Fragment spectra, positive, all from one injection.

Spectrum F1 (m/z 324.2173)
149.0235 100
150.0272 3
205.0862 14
[M+NH4]+ of C18H26O4; a weak lead is 2-O-(3-methylbutyl) 1-O-pentyl benzene-1,2-dicarboxylate, CCCCCOC(=O)c1ccccc1C(=O)OCCC(C)C or something close to it. Estimated probability 0.51. Retention time: 980 s.

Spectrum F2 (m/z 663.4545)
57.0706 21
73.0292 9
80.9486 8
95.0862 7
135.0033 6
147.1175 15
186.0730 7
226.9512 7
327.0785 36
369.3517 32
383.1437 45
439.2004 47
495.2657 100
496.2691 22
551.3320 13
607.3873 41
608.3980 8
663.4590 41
Main product ions: 495.2657 C30H40O4P+, 383.1437 C22H24O4P+, 327.0785 C18H16O4P+. Likely Tris(2,4-di-tert-butylphenyl)phosphate, CC(C)(C)c1ccc(OP(=O)(Oc2ccc(C(C)(C)C)cc2C(C)(C)C)Oc2ccc(C(C)(C)C)cc2C(C)(C)C)c(C(C)(C)C)c1 or a close isomer (C42H63O4P, [M+H]+). Class: Organic phosphoric acids and derivatives. Estimated probability 0.79. Retention time: 980 s.
Ranked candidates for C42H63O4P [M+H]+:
  Tris(2,4-di-tert-butylphenyl)phosphate, CC(C)(C)c1ccc(OP(=O)(Oc2ccc(C(C)(C)C)cc2C(C)(C)C)Oc2ccc(C(C)(C)C)cc2C(C)(C)C)c(C(C)(C)C)c1, p=0.40
  none of these, p=0.60

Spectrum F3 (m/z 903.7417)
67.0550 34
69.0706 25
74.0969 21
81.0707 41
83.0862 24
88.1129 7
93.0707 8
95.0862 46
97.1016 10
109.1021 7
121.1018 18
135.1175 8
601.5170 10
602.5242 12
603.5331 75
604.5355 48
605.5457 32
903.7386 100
Fragment formulas: 603.5331 C37H72NaO4+, 95.0862 C7H11+, 81.0707 C6H9+, 67.0550 C5H7+. C57H100NaO6+; most likely C57H100O6 as [M+Na]+. No structure assigned. Class: Glycerolipids. Estimated probability 0.73. Retention time: 985 s.

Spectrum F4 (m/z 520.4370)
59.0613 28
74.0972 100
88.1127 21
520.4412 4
Low-mass fragments fit 88.1127 C5H14N+, 74.0972 C4H12N+, 59.0613 C2H7N2+. Formula: undetermined. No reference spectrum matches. Retention time: 987 s.

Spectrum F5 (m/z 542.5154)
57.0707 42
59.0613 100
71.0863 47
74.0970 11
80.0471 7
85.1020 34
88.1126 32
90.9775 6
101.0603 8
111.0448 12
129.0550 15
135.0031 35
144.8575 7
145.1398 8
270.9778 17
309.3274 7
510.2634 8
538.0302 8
Best ion formula, uncertain: C33H68NO4+. This spectrum alone may not be enough to confirm it. Estimated probability 0.72. Retention time: 989 s.

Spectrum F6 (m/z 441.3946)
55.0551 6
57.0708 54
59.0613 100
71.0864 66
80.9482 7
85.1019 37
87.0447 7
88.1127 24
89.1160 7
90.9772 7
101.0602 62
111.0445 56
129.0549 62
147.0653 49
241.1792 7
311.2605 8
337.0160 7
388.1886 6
Fragment formulas: 129.0549 C6H9O3+, 71.0864 C5H11+. C27H53O4+; most likely C27H52O4 as [M+H]+. No structure assigned. Class: Fatty Acyls. Estimated probability 0.90. Retention time: 992 s.
Ranked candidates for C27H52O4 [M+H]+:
  CCCCCCCCCCCCCOC(=O)CCCCC(=O)OCCCCCCCC (in silico), p=0.14
  none of these, p=0.86

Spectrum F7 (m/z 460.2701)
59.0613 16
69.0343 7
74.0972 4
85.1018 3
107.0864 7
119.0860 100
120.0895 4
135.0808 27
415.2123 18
Losses from the precursor: C2H7N to 415.2123. Low-mass fragments fit 119.0860 C9H11+, 69.0343 C4H5O+, 59.0613 C2H7N2+. Tentative formulas, best first: C27H34N5O2+ (88% of fragment height). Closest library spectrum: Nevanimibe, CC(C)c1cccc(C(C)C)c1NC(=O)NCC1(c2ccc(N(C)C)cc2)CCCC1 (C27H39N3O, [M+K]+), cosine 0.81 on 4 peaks; too weak to name it. Retention time: 996 s.

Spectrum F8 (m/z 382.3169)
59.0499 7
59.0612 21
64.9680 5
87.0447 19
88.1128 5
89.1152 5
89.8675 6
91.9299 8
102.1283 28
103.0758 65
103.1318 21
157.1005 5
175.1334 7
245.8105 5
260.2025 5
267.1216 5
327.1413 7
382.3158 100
Low-mass fragments fit 102.1283 C6H16N+, 87.0447 C4H7O2+, 59.0612 C2H7N2+. Tentative formulas, best first: C20H40N5O2+ (56% of fragment height). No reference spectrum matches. Retention time: 999 s.

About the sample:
Species: Homo sapiens
Study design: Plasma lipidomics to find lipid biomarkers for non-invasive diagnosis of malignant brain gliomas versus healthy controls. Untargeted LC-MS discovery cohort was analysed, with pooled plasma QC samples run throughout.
Extract: chloroform/methanol (2:1)
Material: plasma
Data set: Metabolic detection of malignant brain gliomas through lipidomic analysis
